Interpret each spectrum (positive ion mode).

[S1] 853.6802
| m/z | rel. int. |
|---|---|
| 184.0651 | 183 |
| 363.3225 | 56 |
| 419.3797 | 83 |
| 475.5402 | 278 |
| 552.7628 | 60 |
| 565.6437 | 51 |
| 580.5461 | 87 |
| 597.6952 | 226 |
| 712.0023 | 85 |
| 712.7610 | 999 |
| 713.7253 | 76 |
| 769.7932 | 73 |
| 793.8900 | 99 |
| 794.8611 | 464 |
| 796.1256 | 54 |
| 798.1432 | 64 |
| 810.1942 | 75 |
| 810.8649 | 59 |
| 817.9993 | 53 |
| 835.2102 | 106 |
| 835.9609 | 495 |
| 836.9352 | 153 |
Composition C49H94N2O7P+; not identified further. A better scan would help confirm this. Observed at 67.5 min.

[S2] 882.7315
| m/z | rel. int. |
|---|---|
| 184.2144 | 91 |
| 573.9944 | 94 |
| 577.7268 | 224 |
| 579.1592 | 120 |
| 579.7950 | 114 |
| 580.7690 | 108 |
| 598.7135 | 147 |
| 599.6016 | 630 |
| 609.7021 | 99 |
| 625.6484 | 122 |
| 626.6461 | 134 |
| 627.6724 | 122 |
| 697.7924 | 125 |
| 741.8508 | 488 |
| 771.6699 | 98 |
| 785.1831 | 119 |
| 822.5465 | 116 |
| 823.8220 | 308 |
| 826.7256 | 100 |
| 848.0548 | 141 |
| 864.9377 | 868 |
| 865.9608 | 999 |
Best ion formula, uncertain: C52H101NO7P+. A better scan would help confirm this. Observed at 67.6 min.

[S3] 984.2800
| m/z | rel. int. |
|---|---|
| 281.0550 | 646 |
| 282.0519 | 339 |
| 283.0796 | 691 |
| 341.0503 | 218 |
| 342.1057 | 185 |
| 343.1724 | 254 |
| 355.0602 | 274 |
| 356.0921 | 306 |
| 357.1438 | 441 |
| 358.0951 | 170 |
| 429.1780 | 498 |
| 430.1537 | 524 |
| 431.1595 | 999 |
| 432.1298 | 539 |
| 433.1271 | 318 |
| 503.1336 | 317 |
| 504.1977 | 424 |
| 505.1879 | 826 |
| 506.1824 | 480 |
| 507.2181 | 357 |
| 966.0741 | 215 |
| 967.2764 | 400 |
Reads as siloxane background ion. A better scan would help confirm this. Observed at 67.4 min.

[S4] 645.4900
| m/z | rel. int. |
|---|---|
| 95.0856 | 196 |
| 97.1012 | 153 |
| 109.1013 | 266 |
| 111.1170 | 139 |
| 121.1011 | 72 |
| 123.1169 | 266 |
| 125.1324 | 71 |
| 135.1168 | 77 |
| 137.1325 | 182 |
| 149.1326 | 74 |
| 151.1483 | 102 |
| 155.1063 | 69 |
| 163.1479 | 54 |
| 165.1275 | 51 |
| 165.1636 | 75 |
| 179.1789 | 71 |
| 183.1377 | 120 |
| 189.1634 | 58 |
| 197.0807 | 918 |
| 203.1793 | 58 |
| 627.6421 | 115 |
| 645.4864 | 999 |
Fragments with one fitting formula: 151.1483 C11H19+, 149.1326 C11H17+, 137.1325 C10H17+, 135.1168 C10H15+, 125.1324 C9H17+, 123.1169 C9H15+, 121.1011 C9H13+, 111.1170 C8H15+, 109.1013 C8H13+, 97.1012 C7H13+, 95.0856 C7H11+. Tentative formulas, best first: C36H69O9+ (95% of fragment height). Observed at 67.6 min.

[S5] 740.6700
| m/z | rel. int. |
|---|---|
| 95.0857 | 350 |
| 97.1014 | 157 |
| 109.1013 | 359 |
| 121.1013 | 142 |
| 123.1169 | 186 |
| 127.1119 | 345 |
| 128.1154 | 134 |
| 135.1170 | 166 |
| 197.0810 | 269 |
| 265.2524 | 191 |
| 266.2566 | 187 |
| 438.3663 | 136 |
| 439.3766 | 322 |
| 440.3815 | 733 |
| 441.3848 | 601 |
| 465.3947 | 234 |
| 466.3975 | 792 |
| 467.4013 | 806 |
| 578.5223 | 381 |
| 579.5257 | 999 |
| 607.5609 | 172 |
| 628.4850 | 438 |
Fragments with one fitting formula: 135.1170 C10H15+, 123.1169 C9H15+, 121.1013 C9H13+, 109.1013 C8H13+, 97.1014 C7H13+, 95.0857 C7H11+. Observed at 67.6 min.

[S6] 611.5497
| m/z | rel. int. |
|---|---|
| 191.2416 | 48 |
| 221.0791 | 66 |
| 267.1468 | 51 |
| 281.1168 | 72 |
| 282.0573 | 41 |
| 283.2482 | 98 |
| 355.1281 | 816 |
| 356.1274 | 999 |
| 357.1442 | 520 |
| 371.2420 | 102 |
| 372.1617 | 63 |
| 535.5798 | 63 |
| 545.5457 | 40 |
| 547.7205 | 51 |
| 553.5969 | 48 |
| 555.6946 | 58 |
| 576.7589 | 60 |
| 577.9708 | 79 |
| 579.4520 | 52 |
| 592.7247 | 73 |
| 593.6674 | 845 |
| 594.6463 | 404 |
Reads as siloxane background ion. A better scan would help confirm this. Observed at 67.9 min.

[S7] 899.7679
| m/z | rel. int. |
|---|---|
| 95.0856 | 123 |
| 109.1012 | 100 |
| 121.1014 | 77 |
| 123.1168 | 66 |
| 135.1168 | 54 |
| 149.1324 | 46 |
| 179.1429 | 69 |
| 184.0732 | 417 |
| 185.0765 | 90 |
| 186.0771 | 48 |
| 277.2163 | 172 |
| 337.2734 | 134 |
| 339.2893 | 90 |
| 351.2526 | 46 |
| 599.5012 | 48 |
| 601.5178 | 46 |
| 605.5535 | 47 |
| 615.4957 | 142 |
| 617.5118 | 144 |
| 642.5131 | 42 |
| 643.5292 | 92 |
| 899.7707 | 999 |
Fragments with one fitting formula: 149.1324 C11H17+, 135.1168 C10H15+, 123.1168 C9H15+, 121.1014 C9H13+, 109.1012 C8H13+, 95.0856 C7H11+. Observed at 67.9 min.

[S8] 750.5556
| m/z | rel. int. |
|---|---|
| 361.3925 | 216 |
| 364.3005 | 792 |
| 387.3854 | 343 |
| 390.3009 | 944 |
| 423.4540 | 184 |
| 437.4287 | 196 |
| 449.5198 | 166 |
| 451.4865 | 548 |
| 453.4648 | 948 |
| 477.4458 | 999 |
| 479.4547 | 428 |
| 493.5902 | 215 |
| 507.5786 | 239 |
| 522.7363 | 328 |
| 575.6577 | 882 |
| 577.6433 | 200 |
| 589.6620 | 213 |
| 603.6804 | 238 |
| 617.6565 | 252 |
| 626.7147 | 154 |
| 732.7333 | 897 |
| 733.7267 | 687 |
Tentative formulas, best first: C40H82NO7P2+ (54% of fragment height). Observed at 67.3 min.

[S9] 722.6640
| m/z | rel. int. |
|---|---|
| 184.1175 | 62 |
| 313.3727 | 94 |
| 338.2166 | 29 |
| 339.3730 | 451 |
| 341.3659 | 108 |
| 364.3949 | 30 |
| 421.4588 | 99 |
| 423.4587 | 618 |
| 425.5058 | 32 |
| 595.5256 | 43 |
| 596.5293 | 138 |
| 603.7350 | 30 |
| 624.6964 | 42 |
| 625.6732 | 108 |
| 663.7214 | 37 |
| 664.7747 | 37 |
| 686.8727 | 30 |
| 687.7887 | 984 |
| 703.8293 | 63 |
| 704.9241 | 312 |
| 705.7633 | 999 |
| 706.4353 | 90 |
Composition C45H88NO5+; not identified further. A better scan would help confirm this. Much of the strong signal is not assigned to this ion. Observed at 67.0 min.

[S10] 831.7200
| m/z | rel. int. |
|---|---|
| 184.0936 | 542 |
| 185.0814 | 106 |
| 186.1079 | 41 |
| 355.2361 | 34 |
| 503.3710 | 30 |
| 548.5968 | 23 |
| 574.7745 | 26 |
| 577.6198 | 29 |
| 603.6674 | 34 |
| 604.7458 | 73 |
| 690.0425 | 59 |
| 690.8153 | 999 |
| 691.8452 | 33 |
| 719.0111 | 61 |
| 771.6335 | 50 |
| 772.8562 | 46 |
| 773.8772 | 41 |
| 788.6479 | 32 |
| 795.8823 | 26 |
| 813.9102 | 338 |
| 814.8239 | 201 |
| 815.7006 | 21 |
Composition C51H95N2O6+; not identified further. Another ion of the same compound would help confirm this. Much of the strong signal is not assigned to this ion. Observed at 67.9 min.

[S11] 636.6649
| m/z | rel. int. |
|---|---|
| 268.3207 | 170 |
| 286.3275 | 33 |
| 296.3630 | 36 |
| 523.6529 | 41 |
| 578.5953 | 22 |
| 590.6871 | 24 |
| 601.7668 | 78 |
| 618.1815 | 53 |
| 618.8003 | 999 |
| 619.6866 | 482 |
Composition C42H86NO2+; not identified further. A better scan would help confirm this. Observed at 66.9 min.

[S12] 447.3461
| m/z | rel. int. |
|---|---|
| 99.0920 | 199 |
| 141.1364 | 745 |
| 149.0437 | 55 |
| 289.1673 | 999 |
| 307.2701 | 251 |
Best ion formula, uncertain: C28H47O4+. A better scan would help confirm this. Much of the strong signal is not assigned to this ion. Observed at 67.2 min.

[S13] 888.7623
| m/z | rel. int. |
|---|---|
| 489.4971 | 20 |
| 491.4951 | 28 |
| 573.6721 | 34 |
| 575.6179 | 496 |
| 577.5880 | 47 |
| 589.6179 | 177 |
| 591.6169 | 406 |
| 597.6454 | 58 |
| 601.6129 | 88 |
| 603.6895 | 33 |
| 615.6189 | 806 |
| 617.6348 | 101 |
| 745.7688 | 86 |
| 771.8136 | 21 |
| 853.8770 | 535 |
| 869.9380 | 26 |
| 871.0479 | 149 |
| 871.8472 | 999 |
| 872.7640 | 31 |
Composition C55H102NO7+; not identified further. A better scan would help confirm this. Observed at 67.4 min.

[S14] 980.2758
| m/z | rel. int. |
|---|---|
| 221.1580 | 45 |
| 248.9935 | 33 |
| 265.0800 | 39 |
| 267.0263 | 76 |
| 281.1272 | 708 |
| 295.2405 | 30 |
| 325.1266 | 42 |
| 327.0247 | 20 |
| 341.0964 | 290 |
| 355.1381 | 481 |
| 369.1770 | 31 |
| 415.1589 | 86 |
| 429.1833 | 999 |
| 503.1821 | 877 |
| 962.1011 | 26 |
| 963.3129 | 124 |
Reads as siloxane background ion. A better scan would help confirm this. Observed at 67.4 min.

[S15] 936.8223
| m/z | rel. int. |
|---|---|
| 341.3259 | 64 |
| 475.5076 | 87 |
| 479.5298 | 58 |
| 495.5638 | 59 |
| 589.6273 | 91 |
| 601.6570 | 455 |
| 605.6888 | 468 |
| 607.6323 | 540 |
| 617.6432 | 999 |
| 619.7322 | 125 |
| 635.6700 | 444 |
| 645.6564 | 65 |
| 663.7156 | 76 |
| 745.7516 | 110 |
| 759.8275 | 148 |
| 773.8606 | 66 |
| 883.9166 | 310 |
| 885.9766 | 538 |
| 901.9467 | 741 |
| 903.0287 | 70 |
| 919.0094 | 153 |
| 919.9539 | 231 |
Best ion formula, uncertain: C57H110NO8+. A better scan would help confirm this. Observed at 67.9 min.

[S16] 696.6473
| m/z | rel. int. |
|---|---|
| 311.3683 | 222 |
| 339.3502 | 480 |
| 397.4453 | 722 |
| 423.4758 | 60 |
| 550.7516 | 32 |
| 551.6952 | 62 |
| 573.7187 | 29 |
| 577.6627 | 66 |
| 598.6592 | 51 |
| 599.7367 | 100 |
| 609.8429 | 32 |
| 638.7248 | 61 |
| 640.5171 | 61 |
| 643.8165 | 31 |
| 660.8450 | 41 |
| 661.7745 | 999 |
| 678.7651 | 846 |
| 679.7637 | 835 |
Best ion formula, uncertain: C43H86NO5+. Observed at 67.0 min.

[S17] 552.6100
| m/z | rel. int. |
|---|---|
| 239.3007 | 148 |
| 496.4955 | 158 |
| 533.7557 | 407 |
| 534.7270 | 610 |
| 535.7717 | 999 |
Reads as inorganic or metal-containing ion. A better scan would help confirm this. Observed at 67.3 min.

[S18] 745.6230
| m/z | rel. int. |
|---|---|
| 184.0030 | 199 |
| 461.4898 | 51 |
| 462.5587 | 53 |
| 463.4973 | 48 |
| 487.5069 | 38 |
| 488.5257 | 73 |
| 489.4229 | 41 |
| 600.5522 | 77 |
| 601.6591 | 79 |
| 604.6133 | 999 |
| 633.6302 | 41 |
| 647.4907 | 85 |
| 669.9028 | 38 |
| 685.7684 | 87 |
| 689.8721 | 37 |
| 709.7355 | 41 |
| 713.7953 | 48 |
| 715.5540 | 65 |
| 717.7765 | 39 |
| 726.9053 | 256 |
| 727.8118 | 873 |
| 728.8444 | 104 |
Probably PE-Cer 40:1;O2, C42H85N2O6P, as [M+H]+. Observed at 67.6 min.

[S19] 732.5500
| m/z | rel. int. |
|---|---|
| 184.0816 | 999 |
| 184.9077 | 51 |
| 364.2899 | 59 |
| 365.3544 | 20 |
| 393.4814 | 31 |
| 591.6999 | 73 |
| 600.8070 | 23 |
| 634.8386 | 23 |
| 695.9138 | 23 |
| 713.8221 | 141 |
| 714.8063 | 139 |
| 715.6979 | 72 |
Tentative formulas, best first: C40H79NO8P+ (30% of fragment height). Observed at 67.0 min.

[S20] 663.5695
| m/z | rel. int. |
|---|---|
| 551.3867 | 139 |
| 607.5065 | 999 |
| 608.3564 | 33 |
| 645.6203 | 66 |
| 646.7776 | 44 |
Precursor loses C4H8 to 607.5065. Tentative formulas, best first: C45H75O3+ (44% of fragment height); C38H80O6P+ (44% of fragment height). Observed at 68.0 min.

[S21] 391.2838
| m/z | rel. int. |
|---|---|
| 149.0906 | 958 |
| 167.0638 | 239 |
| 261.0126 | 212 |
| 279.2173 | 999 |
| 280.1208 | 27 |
Reads as siloxane background ion. A better scan would help confirm this. Observed at 67.2 min.

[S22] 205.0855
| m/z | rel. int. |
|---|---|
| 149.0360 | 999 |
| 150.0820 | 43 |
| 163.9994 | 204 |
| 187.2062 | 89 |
Best ion formula, uncertain: C12H13O3+. Much of the strong signal is not assigned to this ion. Observed at 67.5 min.

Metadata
Organism or sample type: Mus musculus; MERS coronavirus
MS platform: LTQ Orbitrap Velos
Run details: time: day 2; material: lung; method: lipidomics LC-MS/MS positive mode, LTQ Orbitrap Velos, HSS T3; dose: 5x10^4 pfu; strain: C57BL/6J-hDPP4; treatment: icMERS-CoV MA1 infection, 5x10^4 pfu
Title: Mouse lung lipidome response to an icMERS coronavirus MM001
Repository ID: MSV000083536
